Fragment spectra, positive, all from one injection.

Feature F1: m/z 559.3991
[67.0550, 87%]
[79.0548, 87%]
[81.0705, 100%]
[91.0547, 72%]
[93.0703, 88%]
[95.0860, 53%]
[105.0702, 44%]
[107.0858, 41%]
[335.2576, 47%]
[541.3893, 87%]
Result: Tentative composition C34H55O6+. Confidence 0.81. Collision energy 27.5.
Fragment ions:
- 541.3893: C34H53O5+ (H2O lost)
- 335.2576: C21H35O3+
- 107.0858: C8H11+
- 105.0702: C8H9+
- 95.0860: C7H11+
- 93.0703: C7H9+
- 91.0547: C7H7+
- 81.0705: C6H9+
- 79.0548: C6H7+
- 67.0550: C5H7+

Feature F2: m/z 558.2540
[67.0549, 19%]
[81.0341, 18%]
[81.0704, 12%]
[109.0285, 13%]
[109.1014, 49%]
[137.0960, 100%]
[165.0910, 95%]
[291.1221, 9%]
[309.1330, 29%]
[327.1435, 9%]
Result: Tentative composition C26H40NO12+. Confidence 0.81. Collision energy 27.5.
Fragment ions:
- 327.1435: C16H23O7+
- 309.1330: C16H21O6+
- 291.1221: C16H19O5+
- 165.0910: C10H13O2+
- 137.0960: C9H13O+
- 109.1014: C8H13+
- 109.0285: C6H5O2+
- 81.0704: C6H9+
- 81.0341: C5H5O+
- 67.0549: C5H7+

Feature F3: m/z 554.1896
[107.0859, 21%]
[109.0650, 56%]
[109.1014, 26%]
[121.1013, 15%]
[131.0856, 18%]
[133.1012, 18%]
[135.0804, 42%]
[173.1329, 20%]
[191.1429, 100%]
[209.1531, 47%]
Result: Low-mass fragments fit 173.1329 C13H17+, 135.0804 C9H11O+, 133.1012 C10H13+, 131.0856 C10H11+, 121.1013 C9H13+, 109.1014 C8H13+, 109.0650 C7H9O+, 107.0859 C8H11+. No confident formula. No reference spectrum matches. Collision energy 27.5.

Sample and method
Study organism: Oenanthe javanica
Mass spectrometer: Q Exactive
Project: Reference metabolome of Oenanthe javanica, several tissues, redundant spectra removed
